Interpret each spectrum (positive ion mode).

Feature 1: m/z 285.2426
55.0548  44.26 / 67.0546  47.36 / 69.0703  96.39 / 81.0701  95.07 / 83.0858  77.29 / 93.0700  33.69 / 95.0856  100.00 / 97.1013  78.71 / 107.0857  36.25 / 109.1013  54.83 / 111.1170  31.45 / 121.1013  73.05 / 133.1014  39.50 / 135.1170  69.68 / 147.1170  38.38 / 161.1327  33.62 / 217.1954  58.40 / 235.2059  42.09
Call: Composition C17H33O3+; not identified further. Class: Fatty Acyls. (p = 1.00). tR 267 s.
Peak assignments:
235.2059: C16H27O+ (loss of CH6O2)
217.1954: C16H25+ (loss of CH8O3)
147.1170: C11H15+ (loss of C6H18O3)
111.1170: C8H15+ (loss of C9H18O3)
109.1013: C8H13+ (loss of C9H20O3)
107.0857: C8H11+ (loss of C9H22O3)
97.1013: C7H13+ (loss of C10H20O3)
95.0856: C7H11+ (loss of C10H22O3)
93.0700: C7H9+ (loss of C10H24O3)
83.0858: C6H11+
81.0701: C6H9+
69.0703: C5H9+
67.0546: C5H7+
55.0548: C4H7+

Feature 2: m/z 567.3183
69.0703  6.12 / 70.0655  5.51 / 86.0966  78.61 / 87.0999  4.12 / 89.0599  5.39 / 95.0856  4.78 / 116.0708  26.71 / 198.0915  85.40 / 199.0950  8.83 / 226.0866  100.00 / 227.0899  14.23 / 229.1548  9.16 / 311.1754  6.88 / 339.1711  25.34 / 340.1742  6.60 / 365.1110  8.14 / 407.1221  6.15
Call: Small ions: 116.0708 C5H10NO2+, 89.0599 C4H9O2+, 86.0966 C5H12N+, 70.0655 C4H8N+, 69.0703 C5H9+. Commonly read as 86.0966 (leucine or isoleucine immonium), though other structures fit. Formula candidates: C31H43N4O6+, score 0.20. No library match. tR 269 s.

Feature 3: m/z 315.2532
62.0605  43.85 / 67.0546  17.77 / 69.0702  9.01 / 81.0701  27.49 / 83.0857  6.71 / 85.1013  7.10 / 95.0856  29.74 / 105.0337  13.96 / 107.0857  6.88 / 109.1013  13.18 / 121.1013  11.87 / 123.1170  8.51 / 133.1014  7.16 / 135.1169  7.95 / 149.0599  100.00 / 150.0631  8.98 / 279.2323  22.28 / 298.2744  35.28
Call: Likely formula C18H34O4 ([M+H]+, ion C18H35O4+). tR 279 s.

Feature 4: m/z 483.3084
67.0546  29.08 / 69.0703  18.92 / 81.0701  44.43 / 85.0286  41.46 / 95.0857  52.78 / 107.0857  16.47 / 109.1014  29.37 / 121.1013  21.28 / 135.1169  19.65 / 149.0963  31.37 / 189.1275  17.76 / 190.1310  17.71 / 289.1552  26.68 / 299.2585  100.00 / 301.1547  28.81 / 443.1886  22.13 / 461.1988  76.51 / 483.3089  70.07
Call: Likely formula C28H44O5 ([M+Na]+, ion C28H44NaO5+). A better scan would help confirm this. (p = 0.71). tR 276 s.
Peak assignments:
483.3089: C28H44NaO5+ (precursor)
299.2585: C18H35O3+ (loss of C10H9NaO2)
189.1275: C13H17O+
149.0963: C10H13O+
109.1014: C8H13+
107.0857: C8H11+
95.0857: C7H11+
85.0286: C4H5O2+
81.0701: C6H9+
69.0703: C5H9+
67.0546: C5H7+

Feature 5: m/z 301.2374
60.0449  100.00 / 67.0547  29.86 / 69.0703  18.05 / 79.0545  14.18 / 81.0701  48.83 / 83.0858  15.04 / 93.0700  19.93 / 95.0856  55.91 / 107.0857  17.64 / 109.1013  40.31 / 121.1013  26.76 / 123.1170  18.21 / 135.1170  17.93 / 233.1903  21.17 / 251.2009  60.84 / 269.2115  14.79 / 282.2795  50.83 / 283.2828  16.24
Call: Likely formula C17H32O4 ([M+H]+, ion C17H33O4+). (p = 0.86). tR 278 s.
Peak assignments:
269.2115: C16H29O3+ (loss of CH4O)
251.2009: C16H27O2+ (loss of CH6O2)
233.1903: C16H25O+ (loss of CH8O3)
123.1170: C9H15+ (loss of C8H18O4)
109.1013: C8H13+ (loss of C9H20O4)
107.0857: C8H11+ (loss of C9H22O4)
95.0856: C7H11+
93.0700: C7H9+
83.0858: C6H11+
81.0701: C6H9+
79.0545: C6H7+
69.0703: C5H9+
67.0547: C5H7+
Ranked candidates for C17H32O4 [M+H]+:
methyl 16-hydroxy-9-oxohexadecanoate, COC(=O)CCCCCCCC(=O)CCCCCCCO, p=16%
something else, p=84%

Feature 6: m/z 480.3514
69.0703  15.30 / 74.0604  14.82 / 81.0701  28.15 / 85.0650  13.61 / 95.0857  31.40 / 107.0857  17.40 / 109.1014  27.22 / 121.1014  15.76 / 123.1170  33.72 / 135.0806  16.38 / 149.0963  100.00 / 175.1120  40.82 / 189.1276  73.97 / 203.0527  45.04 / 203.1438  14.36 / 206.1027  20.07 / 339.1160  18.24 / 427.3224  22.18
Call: Formula candidates: C28H50NO3S+, score 0.73. Top candidate: [M+H]+ of C28H49NO3S. If C28H50NO3S+: main product ions: 203.1438 C14H19O+, 203.0527 C12H11OS+, 189.1276 C13H17O+, 175.1120 C12H15O+, 149.0963 C10H13O+, 135.0806 C9H11O+, 123.1170 C9H15+, 109.1014 C8H13+, 107.0857 C8H11+, 95.0857 C7H11+, 85.0650 C5H9O+, 81.0701 C6H9+, 74.0604 C3H8NO+, 69.0703 C5H9+. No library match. tR 267 s.

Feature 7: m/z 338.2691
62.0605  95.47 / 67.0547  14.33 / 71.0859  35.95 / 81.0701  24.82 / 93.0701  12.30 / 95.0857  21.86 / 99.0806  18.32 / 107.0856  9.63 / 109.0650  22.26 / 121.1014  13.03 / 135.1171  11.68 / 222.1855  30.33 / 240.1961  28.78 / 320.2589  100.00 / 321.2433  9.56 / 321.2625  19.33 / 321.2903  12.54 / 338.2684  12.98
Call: Probably NAE 18:3;O, C20H35NO3, as [M+H]+. (p = 0.80). tR 282 s.
Peak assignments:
338.2684: C20H36NO3+ (precursor)
321.2433: C20H33O3+ (loss of NH3)
320.2589: C20H34NO2+ (loss of H2O)
240.1961: C14H26NO2+ (loss of C6H10O)
222.1855: C14H24NO+ (loss of C6H12O2)
109.0650: C7H9O+
107.0856: C8H11+
99.0806: C6H11O+
95.0857: C7H11+
93.0701: C7H9+
81.0701: C6H9+
71.0859: C5H11+
67.0547: C5H7+
62.0605: C2H8NO+

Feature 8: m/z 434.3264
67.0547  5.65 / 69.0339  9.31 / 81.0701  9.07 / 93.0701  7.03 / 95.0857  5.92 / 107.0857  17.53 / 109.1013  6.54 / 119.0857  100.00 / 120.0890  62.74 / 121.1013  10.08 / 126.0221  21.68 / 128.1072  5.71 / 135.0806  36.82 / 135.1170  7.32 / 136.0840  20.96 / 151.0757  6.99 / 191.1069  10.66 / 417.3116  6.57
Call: Best ion formula, uncertain: C26H44NO4+. (p = 0.78). tR 278 s.
Peak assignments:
191.1069: C12H15O2+
151.0757: C9H11O2+
135.0806: C9H11O+
128.1072: C7H14NO+
119.0857: C9H11+
109.1013: C8H13+
107.0857: C8H11+
95.0857: C7H11+
93.0701: C7H9+
81.0701: C6H9+
69.0339: C4H5O+
67.0547: C5H7+

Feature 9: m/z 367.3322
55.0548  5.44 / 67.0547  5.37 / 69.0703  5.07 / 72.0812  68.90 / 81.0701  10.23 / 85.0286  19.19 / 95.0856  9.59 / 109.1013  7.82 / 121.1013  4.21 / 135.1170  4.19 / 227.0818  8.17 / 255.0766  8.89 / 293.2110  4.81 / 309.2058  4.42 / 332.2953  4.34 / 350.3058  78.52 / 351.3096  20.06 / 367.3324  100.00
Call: Tentatively the lipid FA 18:2;O amide of putrescine (C22H42N2O2, [M+H]+). (p = 0.84). tR 275 s.
Peak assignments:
367.3324: C22H43N2O2+ (precursor)
350.3058: C22H40NO2+ (loss of NH3)
332.2953: C22H38NO+ (loss of H2O + NH3)
109.1013: C8H13+
95.0856: C7H11+
85.0286: C4H5O2+
81.0701: C6H9+
72.0812: C4H10N+
69.0703: C5H9+
67.0547: C5H7+
55.0548: C4H7+

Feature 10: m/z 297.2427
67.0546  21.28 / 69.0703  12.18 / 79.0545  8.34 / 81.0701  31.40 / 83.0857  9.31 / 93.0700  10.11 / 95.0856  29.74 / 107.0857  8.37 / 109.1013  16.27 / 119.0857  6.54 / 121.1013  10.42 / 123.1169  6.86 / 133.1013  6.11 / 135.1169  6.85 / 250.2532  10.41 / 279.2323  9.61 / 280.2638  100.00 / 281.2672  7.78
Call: Composition C18H33O3+; not identified further. (p = 1.00). tR 270 s.
Peak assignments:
279.2323: C18H31O2+ (loss of H2O)
123.1169: C9H15+ (loss of C9H18O3)
119.0857: C9H11+ (loss of C9H22O3)
109.1013: C8H13+ (loss of C10H20O3)
107.0857: C8H11+ (loss of C10H22O3)
95.0856: C7H11+
93.0700: C7H9+
83.0857: C6H11+
81.0701: C6H9+
79.0545: C6H7+
69.0703: C5H9+
67.0546: C5H7+

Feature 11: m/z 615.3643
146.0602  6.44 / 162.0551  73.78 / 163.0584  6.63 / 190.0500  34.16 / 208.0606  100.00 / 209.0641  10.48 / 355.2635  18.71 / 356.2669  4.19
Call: Best ion formula, uncertain: C34H51N2O8+. (p = 0.65). tR 279 s.
Peak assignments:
355.2635: C24H35O2+
208.0606: C10H10NO4+
190.0500: C10H8NO3+
162.0551: C9H8NO2+
146.0602: C9H8NO+

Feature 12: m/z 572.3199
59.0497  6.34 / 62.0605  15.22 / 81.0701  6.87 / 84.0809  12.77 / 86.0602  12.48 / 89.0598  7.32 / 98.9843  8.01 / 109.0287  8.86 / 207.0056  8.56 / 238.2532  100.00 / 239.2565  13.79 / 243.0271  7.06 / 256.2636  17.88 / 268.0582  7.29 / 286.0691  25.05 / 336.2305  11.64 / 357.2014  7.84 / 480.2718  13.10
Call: Small ions: 109.0287 C6H5O2+, 89.0598 C4H9O2+, 86.0602 C4H8NO+, 84.0809 C5H10N+, 81.0701 C6H9+, 62.0605 C2H8NO+, 59.0497 C3H7O+. Formula candidates: C25H51NO11P+, score 0.36; C30H47NNaO8+, score 0.09. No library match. tR 279 s.

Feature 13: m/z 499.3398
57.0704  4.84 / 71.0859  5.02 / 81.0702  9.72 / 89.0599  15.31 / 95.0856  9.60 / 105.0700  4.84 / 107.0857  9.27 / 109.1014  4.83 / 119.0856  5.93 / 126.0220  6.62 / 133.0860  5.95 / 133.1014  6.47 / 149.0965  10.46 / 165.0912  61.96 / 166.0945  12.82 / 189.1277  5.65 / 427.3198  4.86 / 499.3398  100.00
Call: Likely formula C29H48O5 ([M+Na]+, ion C29H48NaO5+). (p = 0.84). tR 274 s.
Peak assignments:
499.3398: C29H48NaO5+ (precursor)
427.3198: C26H44NaO3+ (loss of C3H4O2)
189.1277: C13H17O+
165.0912: C10H13O2+
149.0965: C10H13O+
119.0856: C9H11+
109.1014: C8H13+
107.0857: C8H11+
105.0700: C8H9+
95.0856: C7H11+
81.0702: C6H9+
71.0859: C5H11+
57.0704: C4H9+
Ranked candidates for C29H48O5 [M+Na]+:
CC1=C(C)C(=O)C(CCC(C)(O)CCCC(C)CCCC(C)CCCC(C)C(=O)O)=C(C)C1=O, p=17%
Cc1c(C)c2c(c(C)c1O)CCC(C)(CCCC(C)CCCC(C)(O)CCCC(C)C(=O)O)O2 (in silico), p=9%
something else, p=74%

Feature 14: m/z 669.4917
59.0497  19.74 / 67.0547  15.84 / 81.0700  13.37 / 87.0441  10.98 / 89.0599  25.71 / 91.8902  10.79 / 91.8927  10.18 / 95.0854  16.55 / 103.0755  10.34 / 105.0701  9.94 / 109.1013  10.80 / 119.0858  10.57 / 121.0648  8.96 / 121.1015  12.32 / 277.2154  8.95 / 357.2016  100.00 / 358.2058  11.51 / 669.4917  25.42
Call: Likely formula C36H70O9 ([M+Na]+, ion C36H70NaO9+). Another ion of the same compound would help confirm this. (p = 0.89). tR 281 s.
Peak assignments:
669.4917: C36H70NaO9+ (precursor)
121.0648: C8H9O+
119.0858: C9H11+
109.1013: C8H13+
105.0701: C8H9+
103.0755: C5H11O2+
95.0854: C7H11+
87.0441: C4H7O2+
81.0700: C6H9+
67.0547: C5H7+
59.0497: C3H7O+

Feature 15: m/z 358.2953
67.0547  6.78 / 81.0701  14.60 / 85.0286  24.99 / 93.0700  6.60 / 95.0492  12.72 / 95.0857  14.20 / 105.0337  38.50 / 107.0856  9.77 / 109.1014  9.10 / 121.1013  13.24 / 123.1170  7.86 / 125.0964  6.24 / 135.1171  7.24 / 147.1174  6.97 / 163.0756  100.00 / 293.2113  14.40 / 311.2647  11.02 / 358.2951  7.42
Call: Best ion formula, uncertain: C20H40NO4+. A better scan would help confirm this. (p = 0.78). tR 271 s.
Peak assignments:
358.2951: C20H40NO4+ (precursor)
163.0756: C10H11O2+ (loss of C10H29NO2)
147.1174: C11H15+
125.0964: C8H13O+
123.1170: C9H15+
109.1014: C8H13+
107.0856: C8H11+
105.0337: C7H5O+
95.0857: C7H11+
95.0492: C6H7O+
93.0700: C7H9+
85.0286: C4H5O2+
81.0701: C6H9+
67.0547: C5H7+

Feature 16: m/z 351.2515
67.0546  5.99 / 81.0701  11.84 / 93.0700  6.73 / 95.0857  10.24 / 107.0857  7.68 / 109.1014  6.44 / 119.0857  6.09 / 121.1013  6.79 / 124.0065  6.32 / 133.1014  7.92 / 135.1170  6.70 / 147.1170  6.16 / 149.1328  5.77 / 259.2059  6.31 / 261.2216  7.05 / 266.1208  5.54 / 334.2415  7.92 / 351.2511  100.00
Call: Likely formula C19H36O4 ([M+Na]+, ion C19H36NaO4+). Another ion of the same compound would help confirm this. (p = 0.81). tR 280 s.
Peak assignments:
351.2511: C19H36NaO4+ (precursor)
261.2216: C18H29O+ (loss of CH7NaO3)
259.2059: C18H27O+ (loss of CH9NaO3)
149.1328: C11H17+
147.1170: C11H15+
119.0857: C9H11+
109.1014: C8H13+
107.0857: C8H11+
95.0857: C7H11+
93.0700: C7H9+
81.0701: C6H9+
67.0546: C5H7+

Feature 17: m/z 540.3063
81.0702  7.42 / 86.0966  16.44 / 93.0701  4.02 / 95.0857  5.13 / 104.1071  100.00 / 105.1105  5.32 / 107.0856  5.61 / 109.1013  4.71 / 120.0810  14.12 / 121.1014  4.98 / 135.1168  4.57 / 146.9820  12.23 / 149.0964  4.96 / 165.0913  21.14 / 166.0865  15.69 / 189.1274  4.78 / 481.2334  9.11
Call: Tentatively the lipid LPC 18:3 (C26H48NO7P, [M+Na]+). (p = 0.50). tR 281 s.
Peak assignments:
481.2334: C23H39NaO7P+ (loss of C3H9N)
189.1274: C13H17O+
166.0865: C9H12NO2+
165.0913: C10H13O2+
149.0964: C10H13O+
146.9820: C2H5NaO4P+
120.0810: C8H10N+
109.1013: C8H13+
107.0856: C8H11+
104.1071: C5H14NO+
95.0857: C7H11+
93.0701: C7H9+
86.0966: C5H12N+
81.0702: C6H9+

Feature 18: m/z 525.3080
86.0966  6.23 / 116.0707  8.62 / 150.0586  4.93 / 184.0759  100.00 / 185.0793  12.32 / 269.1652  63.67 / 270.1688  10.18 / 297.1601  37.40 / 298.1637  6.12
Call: Small ions: 116.0707 C5H10NO2+, 86.0966 C5H12N+. Formula candidates: C29H41N4O5+, score 0.27. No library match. tR 282 s.

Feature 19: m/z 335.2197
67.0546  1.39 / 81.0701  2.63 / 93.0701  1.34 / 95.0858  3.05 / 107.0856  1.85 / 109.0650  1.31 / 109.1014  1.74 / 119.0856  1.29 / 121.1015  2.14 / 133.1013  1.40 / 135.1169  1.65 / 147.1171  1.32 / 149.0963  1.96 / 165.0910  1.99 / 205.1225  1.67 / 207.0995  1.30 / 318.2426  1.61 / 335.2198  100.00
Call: Best ion formula, uncertain: C18H32NaO4+. A better scan would help confirm this. (p = 0.74). tR 274 s.
Peak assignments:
335.2198: C18H32NaO4+ (precursor)
207.0995: C10H16NaO3+ (loss of C8H16O)
165.0910: C10H13O2+ (loss of C8H19NaO2)
149.0963: C10H13O+ (loss of C8H19NaO3)
147.1171: C11H15+ (loss of C7H17NaO4)
119.0856: C9H11+
109.1014: C8H13+
109.0650: C7H9O+
107.0856: C8H11+
95.0858: C7H11+
93.0701: C7H9+
81.0701: C6H9+
67.0546: C5H7+

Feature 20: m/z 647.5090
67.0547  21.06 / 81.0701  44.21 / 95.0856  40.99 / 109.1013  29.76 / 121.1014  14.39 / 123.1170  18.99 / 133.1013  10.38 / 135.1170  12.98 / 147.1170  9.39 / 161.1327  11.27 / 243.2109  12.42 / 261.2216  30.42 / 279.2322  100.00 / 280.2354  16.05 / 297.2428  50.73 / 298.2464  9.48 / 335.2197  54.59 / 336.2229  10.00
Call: Best ion formula, uncertain: C36H71O9+. Another ion of the same compound would help confirm this. (p = 0.89). tR 282 s.
Peak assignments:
297.2428: C18H33O3+
279.2322: C18H31O2+
261.2216: C18H29O+
243.2109: C18H27+
161.1327: C12H17+
147.1170: C11H15+
123.1170: C9H15+
109.1013: C8H13+
95.0856: C7H11+
81.0701: C6H9+
67.0547: C5H7+

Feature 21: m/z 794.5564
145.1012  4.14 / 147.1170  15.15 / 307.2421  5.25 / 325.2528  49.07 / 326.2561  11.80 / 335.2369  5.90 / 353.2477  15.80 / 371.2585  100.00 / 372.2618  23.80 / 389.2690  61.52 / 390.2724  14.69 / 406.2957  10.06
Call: Best ion formula, uncertain: C48H76NO8+. Another ion of the same compound would help confirm this. (p = 0.77). tR 277 s.
Peak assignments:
406.2957: C24H40NO4+
389.2690: C24H37O4+
371.2585: C24H35O3+
353.2477: C24H33O2+
335.2369: C24H31O+
325.2528: C23H33O+
307.2421: C23H31+
147.1170: C11H15+
145.1012: C11H13+

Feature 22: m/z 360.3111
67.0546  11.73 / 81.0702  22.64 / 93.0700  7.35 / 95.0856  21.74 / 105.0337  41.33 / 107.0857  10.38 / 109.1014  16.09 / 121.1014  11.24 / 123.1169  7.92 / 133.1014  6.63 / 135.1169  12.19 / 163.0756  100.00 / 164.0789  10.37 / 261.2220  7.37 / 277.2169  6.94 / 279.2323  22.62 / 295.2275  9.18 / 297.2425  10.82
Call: Best ion formula, uncertain: C20H42NO4+. (p = 0.59). tR 268 s.
Peak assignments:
297.2425: C18H33O3+ (loss of C2H9NO)
279.2323: C18H31O2+ (loss of C2H11NO2)
261.2220: C18H29O+ (loss of C2H13NO3)
123.1169: C9H15+
109.1014: C8H13+
107.0857: C8H11+
105.0337: C7H5O+
95.0856: C7H11+
93.0700: C7H9+
81.0702: C6H9+
67.0546: C5H7+

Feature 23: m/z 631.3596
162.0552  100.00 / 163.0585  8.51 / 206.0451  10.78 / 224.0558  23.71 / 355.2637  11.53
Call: Likely formula C34H47NO9 ([M+NH4]+, ion C34H51N2O9+). (p = 0.77). tR 266 s.
Peak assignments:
355.2637: C24H35O2+
224.0558: C10H10NO5+
206.0451: C10H8NO4+
162.0552: C9H8NO2+

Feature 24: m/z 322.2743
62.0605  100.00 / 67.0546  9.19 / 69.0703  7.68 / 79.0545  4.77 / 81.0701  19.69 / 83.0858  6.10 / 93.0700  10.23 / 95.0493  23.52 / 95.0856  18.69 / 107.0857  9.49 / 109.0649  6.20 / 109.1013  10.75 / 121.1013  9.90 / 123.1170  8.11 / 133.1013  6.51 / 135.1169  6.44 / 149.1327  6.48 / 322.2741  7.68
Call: Tentatively the lipid NAE 18:3 (C20H35NO2, [M+H]+). (p = 0.95). tR 276 s.
Peak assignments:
322.2741: C20H36NO2+ (precursor)
149.1327: C11H17+ (loss of C9H19NO2)
123.1170: C9H15+ (loss of C11H21NO2)
109.1013: C8H13+
109.0649: C7H9O+
107.0857: C8H11+
95.0856: C7H11+
95.0493: C6H7O+
93.0700: C7H9+
83.0858: C6H11+
81.0701: C6H9+
79.0545: C6H7+
69.0703: C5H9+
67.0546: C5H7+
62.0605: C2H8NO+

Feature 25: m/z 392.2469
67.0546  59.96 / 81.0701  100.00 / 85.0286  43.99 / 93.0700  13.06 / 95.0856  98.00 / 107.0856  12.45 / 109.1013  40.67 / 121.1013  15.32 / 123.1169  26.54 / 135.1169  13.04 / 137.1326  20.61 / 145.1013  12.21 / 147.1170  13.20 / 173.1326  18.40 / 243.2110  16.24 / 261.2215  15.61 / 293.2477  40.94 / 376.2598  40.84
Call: Likely formula C19H34O5S ([M+NH4]+, ion C19H38NO5S+). (p = 0.76). tR 275 s.
Peak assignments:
293.2477: C19H33O2+ (loss of H5NO3S)
261.2215: C18H29O+ (loss of CH9NO4S)
243.2110: C18H27+ (loss of CH11NO5S)
173.1326: C13H17+
147.1170: C11H15+
145.1013: C11H13+
137.1326: C10H17+
123.1169: C9H15+
109.1013: C8H13+
107.0856: C8H11+
95.0856: C7H11+
93.0700: C7H9+
85.0286: C4H5O2+
81.0701: C6H9+
67.0546: C5H7+

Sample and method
Species: Mus musculus
MS platform: Q Exactive
Preparation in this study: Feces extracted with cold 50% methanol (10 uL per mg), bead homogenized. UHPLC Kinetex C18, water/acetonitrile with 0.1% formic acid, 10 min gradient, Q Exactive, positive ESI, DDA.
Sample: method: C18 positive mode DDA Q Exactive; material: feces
Study: Maternal Infant Mouse Antibiotics
